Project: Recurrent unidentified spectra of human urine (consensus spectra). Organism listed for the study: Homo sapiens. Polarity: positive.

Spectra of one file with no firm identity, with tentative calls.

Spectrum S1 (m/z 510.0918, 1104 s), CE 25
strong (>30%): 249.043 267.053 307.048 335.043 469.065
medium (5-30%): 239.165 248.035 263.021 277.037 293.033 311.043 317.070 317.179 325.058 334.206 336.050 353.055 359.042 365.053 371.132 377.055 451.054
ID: Formula candidates: C22H21KN3O9+ (score 0.11, explains 87%).

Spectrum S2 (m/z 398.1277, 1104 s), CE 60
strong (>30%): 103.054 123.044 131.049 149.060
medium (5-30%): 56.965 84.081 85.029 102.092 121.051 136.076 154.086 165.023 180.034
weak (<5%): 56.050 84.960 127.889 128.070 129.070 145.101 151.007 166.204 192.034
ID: Ion formula probably C18H24NO7S+. A better scan would help confirm this.
Assigned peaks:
56.050: C3H6N+
84.081: C5H10N+
85.029: C4H5O2+
102.092: C5H12NO+
103.054: C8H7+
123.044: C7H7O2+
131.049: C9H7O+
136.076: C8H10NO+
145.101: C11H13+
149.060: C9H9O2+
154.086: C8H12NO2+
180.034: C5H10NO4S+
192.034: C6H10NO4S+

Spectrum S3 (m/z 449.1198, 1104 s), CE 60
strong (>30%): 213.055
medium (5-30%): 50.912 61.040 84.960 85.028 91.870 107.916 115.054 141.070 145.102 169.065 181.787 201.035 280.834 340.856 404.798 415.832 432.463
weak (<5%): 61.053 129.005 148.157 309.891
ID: Formula candidates: C20H21N2O10+ (score 0.61, explains 49%). The first would be C20H20N2O10 as [M+H]+. Under C20H21N2O10+: fragment formulas: 213.055 C13H9O3+, 169.065 C12H9O+, 145.102 C11H13+, 141.070 C11H9+, 115.054 C9H7+, 85.028 C4H5O2+.
